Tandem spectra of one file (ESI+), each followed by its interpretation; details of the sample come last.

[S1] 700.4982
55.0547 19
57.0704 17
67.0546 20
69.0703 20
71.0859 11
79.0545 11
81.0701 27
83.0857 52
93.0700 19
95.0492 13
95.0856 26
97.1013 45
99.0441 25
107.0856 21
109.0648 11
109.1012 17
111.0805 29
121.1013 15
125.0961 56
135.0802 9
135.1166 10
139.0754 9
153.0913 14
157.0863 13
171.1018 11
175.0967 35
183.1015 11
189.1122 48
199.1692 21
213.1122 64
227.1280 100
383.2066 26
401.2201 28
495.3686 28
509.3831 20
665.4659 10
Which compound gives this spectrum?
Best ion formula, uncertain: C38H70NO10+. Eluted at 5.9 min.
Fragment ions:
665.4659 C38H65O9+
509.3831 C30H53O6+
495.3686 C29H51O6+
383.2066 C20H31O7+
227.1280 C12H19O4+
213.1122 C11H17O4+
199.1692 C12H23O2+
189.1122 C9H17O4+
183.1015 C10H15O3+
175.0967 C8H15O4+
171.1018 C9H15O3+
157.0863 C8H13O3+
153.0913 C9H13O2+
139.0754 C8H11O2+
135.1166 C10H15+
111.0805 C7H11O+
109.1012 C8H13+
109.0648 C7H9O+
107.0856 C8H11+
99.0441 C5H7O2+
97.1013 C7H13+
95.0856 C7H11+
95.0492 C6H7O+
93.0700 C7H9+
83.0857 C6H11+
81.0701 C6H9+
79.0545 C6H7+
71.0859 C5H11+
69.0703 C5H9+
67.0546 C5H7+
57.0704 C4H9+
55.0547 C4H7+

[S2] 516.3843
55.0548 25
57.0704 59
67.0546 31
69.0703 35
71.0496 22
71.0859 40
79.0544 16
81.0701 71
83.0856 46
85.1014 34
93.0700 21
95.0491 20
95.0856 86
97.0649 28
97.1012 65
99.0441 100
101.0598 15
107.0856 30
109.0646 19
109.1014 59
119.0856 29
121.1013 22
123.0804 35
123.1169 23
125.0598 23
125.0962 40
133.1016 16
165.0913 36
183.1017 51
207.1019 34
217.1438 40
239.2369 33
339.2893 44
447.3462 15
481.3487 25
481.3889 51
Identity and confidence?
Mass differences fit H2O + NH3 to 481.3487. Fragments with one fitting formula: 123.1169 C9H15+, 119.0856 C9H11+, 109.1014 C8H13+, 107.0856 C8H11+, 101.0598 C5H9O2+, 97.1012 C7H13+, 97.0649 C6H9O+, 95.0856 C7H11+, 93.0700 C7H9+, 85.1014 C6H13+, 83.0856 C6H11+, 81.0701 C6H9+, 79.0544 C6H7+, 71.0859 C5H11+, 71.0496 C4H7O+, 69.0703 C5H9+, 67.0546 C5H7+, 57.0704 C4H9+, 55.0548 C4H7+. Eluted at 5.8 min.

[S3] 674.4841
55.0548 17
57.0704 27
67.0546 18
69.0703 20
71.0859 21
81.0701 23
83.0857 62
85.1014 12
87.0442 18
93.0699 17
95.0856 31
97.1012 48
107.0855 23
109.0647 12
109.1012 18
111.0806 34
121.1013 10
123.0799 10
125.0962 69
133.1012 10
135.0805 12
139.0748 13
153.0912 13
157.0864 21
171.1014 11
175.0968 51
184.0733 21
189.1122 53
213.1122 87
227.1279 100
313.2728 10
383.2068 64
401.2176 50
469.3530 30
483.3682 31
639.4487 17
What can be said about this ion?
Best ion formula, uncertain: C36H68NO10+. Eluted at 5.9 min.
Fragment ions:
639.4487 C36H63O9+
483.3682 C28H51O6+
469.3530 C27H49O6+
401.2176 C20H33O8+
313.2728 C19H37O3+
227.1279 C12H19O4+
213.1122 C11H17O4+
189.1122 C9H17O4+
184.0733 C9H12O4+•
175.0968 C8H15O4+
171.1014 C9H15O3+
157.0864 C8H13O3+
153.0912 C9H13O2+
139.0748 C8H11O2+
111.0806 C7H11O+
109.1012 C8H13+
109.0647 C7H9O+
107.0855 C8H11+
97.1012 C7H13+
95.0856 C7H11+
93.0699 C7H9+
87.0442 C4H7O2+
85.1014 C6H13+
83.0857 C6H11+
81.0701 C6H9+
71.0859 C5H11+
69.0703 C5H9+
67.0546 C5H7+
57.0704 C4H9+
55.0548 C4H7+

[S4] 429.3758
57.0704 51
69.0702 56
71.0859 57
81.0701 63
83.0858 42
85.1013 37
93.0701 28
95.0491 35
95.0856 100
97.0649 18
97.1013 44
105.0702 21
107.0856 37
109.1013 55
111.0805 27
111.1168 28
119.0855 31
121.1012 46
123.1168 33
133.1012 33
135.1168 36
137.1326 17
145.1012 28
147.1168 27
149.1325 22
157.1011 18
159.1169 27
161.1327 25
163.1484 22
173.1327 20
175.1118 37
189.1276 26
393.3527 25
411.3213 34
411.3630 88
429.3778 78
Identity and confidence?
Fragments with one fitting formula: 173.1327 C13H17+, 163.1484 C12H19+, 161.1327 C12H17+, 159.1169 C12H15+, 157.1011 C12H13+, 149.1325 C11H17+, 147.1168 C11H15+, 145.1012 C11H13+, 137.1326 C10H17+, 135.1168 C10H15+, 123.1168 C9H15+, 119.0855 C9H11+, 111.1168 C8H15+, 109.1013 C8H13+, 107.0856 C8H11+, 105.0702 C8H9+, 97.1013 C7H13+, 95.0856 C7H11+, 93.0701 C7H9+, 85.1013 C6H13+, 83.0858 C6H11+, 81.0701 C6H9+, 71.0859 C5H11+, 69.0702 C5H9+, 57.0704 C4H9+. Eluted at 5.8 min.

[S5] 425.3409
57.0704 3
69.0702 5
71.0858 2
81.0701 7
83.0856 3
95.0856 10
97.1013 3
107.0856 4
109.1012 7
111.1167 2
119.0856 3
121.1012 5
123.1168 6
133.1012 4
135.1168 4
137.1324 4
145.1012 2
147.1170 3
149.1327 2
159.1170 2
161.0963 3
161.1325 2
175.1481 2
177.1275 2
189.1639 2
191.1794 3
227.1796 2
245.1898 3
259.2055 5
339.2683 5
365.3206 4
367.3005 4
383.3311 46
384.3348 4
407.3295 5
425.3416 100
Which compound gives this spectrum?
The ion is C29H45O2+. Class: Steroids and steroid derivatives. This scan alone may not settle the call. Eluted at 5.9 min.
Fragment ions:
425.3416 precursor
407.3295 C29H43O+
383.3311 C27H43O+
367.3005 C26H39O+
365.3206 C27H41+
339.2683 C24H35O+
259.2055 C18H27O+
245.1898 C17H25O+
227.1796 C17H23+
191.1794 C14H23+
189.1639 C14H21+
177.1275 C12H17O+
175.1481 C13H19+
161.1325 C12H17+
161.0963 C11H13O+
159.1170 C12H15+
149.1327 C11H17+
147.1170 C11H15+
145.1012 C11H13+
137.1324 C10H17+
135.1168 C10H15+
123.1168 C9H15+
119.0856 C9H11+
111.1167 C8H15+
109.1012 C8H13+
107.0856 C8H11+
97.1013 C7H13+
95.0856 C7H11+
83.0856 C6H11+
81.0701 C6H9+
71.0858 C5H11+
69.0702 C5H9+
57.0704 C4H9+

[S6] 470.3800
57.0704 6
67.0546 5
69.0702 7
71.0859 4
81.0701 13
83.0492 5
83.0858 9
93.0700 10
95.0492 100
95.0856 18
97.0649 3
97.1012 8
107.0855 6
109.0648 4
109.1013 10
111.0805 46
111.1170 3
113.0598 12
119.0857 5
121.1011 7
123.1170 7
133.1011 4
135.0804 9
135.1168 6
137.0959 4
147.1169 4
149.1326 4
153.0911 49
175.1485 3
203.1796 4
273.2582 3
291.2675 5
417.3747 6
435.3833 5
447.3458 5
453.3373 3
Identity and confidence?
Fragments with one fitting formula: 135.1168 C10H15+, 123.1170 C9H15+, 109.1013 C8H13+, 107.0855 C8H11+, 97.1012 C7H13+, 95.0856 C7H11+, 93.0700 C7H9+, 83.0858 C6H11+, 81.0701 C6H9+, 69.0702 C5H9+, 67.0546 C5H7+, 57.0704 C4H9+. Eluted at 5.9 min.

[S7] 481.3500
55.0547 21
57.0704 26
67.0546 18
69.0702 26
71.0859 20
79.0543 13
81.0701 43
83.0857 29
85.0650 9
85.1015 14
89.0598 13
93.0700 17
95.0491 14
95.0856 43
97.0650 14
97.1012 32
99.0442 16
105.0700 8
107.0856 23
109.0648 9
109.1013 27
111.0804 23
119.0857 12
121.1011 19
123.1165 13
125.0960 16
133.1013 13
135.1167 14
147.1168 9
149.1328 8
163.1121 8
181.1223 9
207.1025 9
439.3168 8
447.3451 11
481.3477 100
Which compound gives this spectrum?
Fragments with one fitting formula: 163.1121 C11H15O+, 149.1328 C11H17+, 147.1168 C11H15+, 135.1167 C10H15+, 123.1165 C9H15+, 119.0857 C9H11+, 109.1013 C8H13+, 107.0856 C8H11+, 105.0700 C8H9+, 99.0442 C5H7O2+, 97.1012 C7H13+, 97.0650 C6H9O+, 95.0856 C7H11+, 93.0700 C7H9+, 89.0598 C4H9O2+, 85.1015 C6H13+, 85.0650 C5H9O+, 83.0857 C6H11+, 81.0701 C6H9+, 79.0543 C6H7+, 71.0859 C5H11+, 69.0702 C5H9+, 67.0546 C5H7+, 57.0704 C4H9+, 55.0547 C4H7+. Commonly read as 89.0598 (polyethylene glycol unit), though other structures fit. Candidate ion formulas, none certain: C28H49O6+ (100% of fragment height). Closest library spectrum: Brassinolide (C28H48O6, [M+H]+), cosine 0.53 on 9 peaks; too weak to name it. Eluted at 5.8 min.

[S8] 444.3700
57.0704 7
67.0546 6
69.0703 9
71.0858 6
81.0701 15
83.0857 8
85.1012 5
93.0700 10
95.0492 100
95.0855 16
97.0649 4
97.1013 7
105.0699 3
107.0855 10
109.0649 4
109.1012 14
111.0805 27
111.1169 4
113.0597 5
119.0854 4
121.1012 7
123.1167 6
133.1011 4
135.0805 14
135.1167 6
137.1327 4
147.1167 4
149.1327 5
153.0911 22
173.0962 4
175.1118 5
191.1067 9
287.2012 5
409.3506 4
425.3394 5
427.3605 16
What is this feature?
Best ion formula, uncertain: C25H50NO5+. Eluted at 5.8 min.
Fragment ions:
191.1067 C12H15O2+
175.1118 C12H15O+
173.0962 C12H13O+
153.0911 C9H13O2+
149.1327 C11H17+
135.1167 C10H15+
123.1167 C9H15+
113.0597 C6H9O2+
111.0805 C7H11O+
109.1012 C8H13+
109.0649 C7H9O+
107.0855 C8H11+
97.1013 C7H13+
97.0649 C6H9O+
95.0855 C7H11+
95.0492 C6H7O+
93.0700 C7H9+
85.1012 C6H13+
83.0857 C6H11+
81.0701 C6H9+
71.0858 C5H11+
69.0703 C5H9+
67.0546 C5H7+
57.0704 C4H9+

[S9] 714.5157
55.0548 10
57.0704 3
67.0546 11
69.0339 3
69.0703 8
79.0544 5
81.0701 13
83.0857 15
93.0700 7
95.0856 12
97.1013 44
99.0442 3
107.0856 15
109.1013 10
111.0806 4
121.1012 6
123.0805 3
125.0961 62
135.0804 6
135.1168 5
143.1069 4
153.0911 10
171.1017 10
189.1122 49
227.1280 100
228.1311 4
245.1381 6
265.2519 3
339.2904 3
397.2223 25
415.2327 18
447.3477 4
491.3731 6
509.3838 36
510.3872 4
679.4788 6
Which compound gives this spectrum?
Best ion formula, uncertain: C39H72NO10+. Eluted at 5.9 min.
Fragment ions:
679.4788 C39H67O9+
509.3838 C30H53O6+
491.3731 C30H51O5+
415.2327 C21H35O8+
397.2223 C21H33O7+
245.1381 C12H21O5+
227.1280 C12H19O4+
189.1122 C9H17O4+
171.1017 C9H15O3+
153.0911 C9H13O2+
143.1069 C8H15O2+
135.1168 C10H15+
109.1013 C8H13+
107.0856 C8H11+
97.1013 C7H13+
95.0856 C7H11+
93.0700 C7H9+
83.0857 C6H11+
81.0701 C6H9+
79.0544 C6H7+
69.0703 C5H9+
67.0546 C5H7+
55.0548 C4H7+

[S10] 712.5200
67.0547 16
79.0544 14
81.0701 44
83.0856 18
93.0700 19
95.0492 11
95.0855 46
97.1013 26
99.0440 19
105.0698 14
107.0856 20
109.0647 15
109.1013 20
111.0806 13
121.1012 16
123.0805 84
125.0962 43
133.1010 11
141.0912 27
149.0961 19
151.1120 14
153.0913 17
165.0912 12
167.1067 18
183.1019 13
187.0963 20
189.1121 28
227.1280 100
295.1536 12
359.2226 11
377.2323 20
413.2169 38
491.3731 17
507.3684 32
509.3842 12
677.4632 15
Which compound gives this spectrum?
Fragments with one fitting formula: 151.1120 C10H15O+, 141.0912 C8H13O2+, 111.0806 C7H11O+, 109.1013 C8H13+, 107.0856 C8H11+, 105.0698 C8H9+, 97.1013 C7H13+, 95.0855 C7H11+, 93.0700 C7H9+, 83.0856 C6H11+, 81.0701 C6H9+, 79.0544 C6H7+, 67.0547 C5H7+. Eluted at 5.9 min.

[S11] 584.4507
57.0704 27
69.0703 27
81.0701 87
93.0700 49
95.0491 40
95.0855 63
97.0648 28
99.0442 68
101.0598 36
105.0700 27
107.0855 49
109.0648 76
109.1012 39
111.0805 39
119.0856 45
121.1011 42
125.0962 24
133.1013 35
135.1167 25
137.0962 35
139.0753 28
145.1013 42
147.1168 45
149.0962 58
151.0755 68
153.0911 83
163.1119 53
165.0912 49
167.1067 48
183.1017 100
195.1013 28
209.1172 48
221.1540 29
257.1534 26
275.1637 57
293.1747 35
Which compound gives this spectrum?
C33H62NO7+; most likely C33H58O7 as [M+NH4]+. No structure assigned. Eluted at 5.9 min.
Fragment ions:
293.1747 C17H25O4+
275.1637 C17H23O3+
257.1534 C17H21O2+
221.1540 C14H21O2+
209.1172 C12H17O3+
195.1013 C11H15O3+
183.1017 C10H15O3+
167.1067 C10H15O2+
165.0912 C10H13O2+
163.1119 C11H15O+
153.0911 C9H13O2+
151.0755 C9H11O2+
147.1168 C11H15+
145.1013 C11H13+
139.0753 C8H11O2+
137.0962 C9H13O+
135.1167 C10H15+
119.0856 C9H11+
111.0805 C7H11O+
109.1012 C8H13+
109.0648 C7H9O+
107.0855 C8H11+
105.0700 C8H9+
101.0598 C5H9O2+
99.0442 C5H7O2+
97.0648 C6H9O+
95.0855 C7H11+
95.0491 C6H7O+
93.0700 C7H9+
81.0701 C6H9+
69.0703 C5H9+
57.0704 C4H9+

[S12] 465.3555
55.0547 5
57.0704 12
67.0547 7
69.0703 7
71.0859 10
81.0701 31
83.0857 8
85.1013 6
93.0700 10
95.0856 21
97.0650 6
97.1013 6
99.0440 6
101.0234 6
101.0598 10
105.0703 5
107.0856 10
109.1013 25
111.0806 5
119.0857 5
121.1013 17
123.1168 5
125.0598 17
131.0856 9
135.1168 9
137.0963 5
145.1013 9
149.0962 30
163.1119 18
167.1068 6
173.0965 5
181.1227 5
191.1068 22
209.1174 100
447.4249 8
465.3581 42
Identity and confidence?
Best ion formula, uncertain: C28H49O5+. May be an in-source fragment. Eluted at 5.9 min.
Fragment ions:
465.3581 precursor
209.1174 C12H17O3+
191.1068 C12H15O2+
181.1227 C11H17O2+
173.0965 C12H13O+
167.1068 C10H15O2+
163.1119 C11H15O+
145.1013 C11H13+
137.0963 C9H13O+
135.1168 C10H15+
131.0856 C10H11+
125.0598 C7H9O2+
123.1168 C9H15+
119.0857 C9H11+
111.0806 C7H11O+
109.1013 C8H13+
107.0856 C8H11+
105.0703 C8H9+
101.0598 C5H9O2+
101.0234 C4H5O3+
99.0440 C5H7O2+
97.1013 C7H13+
97.0650 C6H9O+
95.0856 C7H11+
93.0700 C7H9+
85.1013 C6H13+
83.0857 C6H11+
81.0701 C6H9+
71.0859 C5H11+
69.0703 C5H9+
67.0547 C5H7+
57.0704 C4H9+
55.0547 C4H7+

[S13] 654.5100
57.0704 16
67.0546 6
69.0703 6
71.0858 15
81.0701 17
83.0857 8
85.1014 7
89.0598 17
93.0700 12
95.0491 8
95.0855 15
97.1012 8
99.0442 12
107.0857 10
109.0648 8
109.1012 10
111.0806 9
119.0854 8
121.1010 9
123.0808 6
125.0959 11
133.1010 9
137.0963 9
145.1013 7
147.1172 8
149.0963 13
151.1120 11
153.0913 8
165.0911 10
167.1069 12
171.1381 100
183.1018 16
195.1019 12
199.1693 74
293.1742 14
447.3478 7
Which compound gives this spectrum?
Candidate ion formulas, none certain: C41H68NO5+ (100% of fragment height). The first would be C41H64O5 as [M+NH4]+. Assuming C41H68NO5+: peaks explained: 447.3478 C28H47O4+, 293.1742 C17H25O4+, 199.1693 C12H23O2+, 195.1019 C11H15O3+, 183.1018 C10H15O3+, 171.1381 C10H19O2+, 167.1069 C10H15O2+, 165.0911 C10H13O2+, 153.0913 C9H13O2+, 151.1120 C10H15O+, 147.1172 C11H15+, 145.1013 C11H13+, 137.0963 C9H13O+, 119.0854 C9H11+, 111.0806 C7H11O+, 109.1012 C8H13+, 109.0648 C7H9O+, 107.0857 C8H11+, 99.0442 C5H7O2+, 97.1012 C7H13+, 95.0855 C7H11+, 95.0491 C6H7O+, 93.0700 C7H9+, 85.1014 C6H13+, 83.0857 C6H11+, 81.0701 C6H9+, 71.0858 C5H11+, 69.0703 C5H9+, 67.0546 C5H7+, 57.0704 C4H9+. Eluted at 5.9 min.

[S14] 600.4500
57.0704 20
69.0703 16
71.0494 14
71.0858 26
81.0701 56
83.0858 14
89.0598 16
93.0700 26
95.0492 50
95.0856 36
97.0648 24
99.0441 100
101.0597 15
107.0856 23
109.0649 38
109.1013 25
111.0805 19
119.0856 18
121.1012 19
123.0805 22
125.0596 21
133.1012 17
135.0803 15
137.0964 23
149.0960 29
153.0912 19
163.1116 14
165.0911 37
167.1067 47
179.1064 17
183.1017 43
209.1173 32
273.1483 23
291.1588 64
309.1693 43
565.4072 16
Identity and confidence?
C33H62NO8+; most likely C33H58O8 as [M+NH4]+. No structure assigned. This scan alone may not settle the call. Eluted at 5.8 min.
Fragment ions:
565.4072 C33H57O7+
309.1693 C17H25O5+
291.1588 C17H23O4+
273.1483 C17H21O3+
209.1173 C12H17O3+
183.1017 C10H15O3+
179.1064 C11H15O2+
167.1067 C10H15O2+
165.0911 C10H13O2+
163.1116 C11H15O+
153.0912 C9H13O2+
137.0964 C9H13O+
125.0596 C7H9O2+
119.0856 C9H11+
111.0805 C7H11O+
109.1013 C8H13+
109.0649 C7H9O+
107.0856 C8H11+
101.0597 C5H9O2+
99.0441 C5H7O2+
97.0648 C6H9O+
95.0856 C7H11+
95.0492 C6H7O+
93.0700 C7H9+
83.0858 C6H11+
81.0701 C6H9+
71.0858 C5H11+
71.0494 C4H7O+
69.0703 C5H9+
57.0704 C4H9+

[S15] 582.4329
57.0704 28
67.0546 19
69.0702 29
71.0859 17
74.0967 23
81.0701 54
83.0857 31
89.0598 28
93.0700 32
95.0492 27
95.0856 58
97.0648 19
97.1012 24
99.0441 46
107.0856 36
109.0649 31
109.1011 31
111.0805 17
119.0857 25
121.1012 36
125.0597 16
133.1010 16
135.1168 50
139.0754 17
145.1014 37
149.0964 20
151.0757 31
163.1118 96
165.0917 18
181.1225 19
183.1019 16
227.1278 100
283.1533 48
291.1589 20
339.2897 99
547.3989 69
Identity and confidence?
Best ion formula, uncertain: C33H60NO7+. This scan alone may not settle the call. Eluted at 5.9 min.
Fragment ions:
547.3989 C33H55O6+
339.2897 C21H39O3+
291.1589 C17H23O4+
283.1533 C15H23O5+
227.1278 C12H19O4+
183.1019 C10H15O3+
181.1225 C11H17O2+
165.0917 C10H13O2+
163.1118 C11H15O+
151.0757 C9H11O2+
145.1014 C11H13+
139.0754 C8H11O2+
135.1168 C10H15+
125.0597 C7H9O2+
119.0857 C9H11+
111.0805 C7H11O+
109.1011 C8H13+
109.0649 C7H9O+
107.0856 C8H11+
99.0441 C5H7O2+
97.1012 C7H13+
97.0648 C6H9O+
95.0856 C7H11+
95.0492 C6H7O+
93.0700 C7H9+
83.0857 C6H11+
81.0701 C6H9+
71.0859 C5H11+
69.0702 C5H9+
67.0546 C5H7+
57.0704 C4H9+

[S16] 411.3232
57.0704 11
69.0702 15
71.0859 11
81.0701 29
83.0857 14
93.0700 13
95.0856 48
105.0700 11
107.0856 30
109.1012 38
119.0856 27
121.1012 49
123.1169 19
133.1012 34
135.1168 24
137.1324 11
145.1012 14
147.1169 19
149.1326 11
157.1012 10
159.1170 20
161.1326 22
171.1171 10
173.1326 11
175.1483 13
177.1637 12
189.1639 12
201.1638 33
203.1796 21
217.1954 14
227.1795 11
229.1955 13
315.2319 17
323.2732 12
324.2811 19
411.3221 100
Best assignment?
Fragments with one fitting formula: 173.1326 C13H17+, 171.1171 C13H15+, 161.1326 C12H17+, 159.1170 C12H15+, 157.1012 C12H13+, 149.1326 C11H17+, 147.1169 C11H15+, 145.1012 C11H13+, 137.1324 C10H17+, 135.1168 C10H15+, 123.1169 C9H15+, 119.0856 C9H11+, 109.1012 C8H13+, 107.0856 C8H11+, 105.0700 C8H9+, 95.0856 C7H11+, 93.0700 C7H9+, 83.0857 C6H11+, 81.0701 C6H9+, 71.0859 C5H11+, 69.0702 C5H9+, 57.0704 C4H9+. Candidate ion formulas, none certain: C26H44NaO2+ (100% of fragment height). Eluted at 5.8 min.

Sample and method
Organism: Homo sapiens
Instrument: Q Exactive
Extract: ethanol-water (9:1)
Clinical group: healthy
Material: oral cavity
Method: C18 positive ESI, Q Exactive
Study: Amerindians UrbanizationGradient
MassIVE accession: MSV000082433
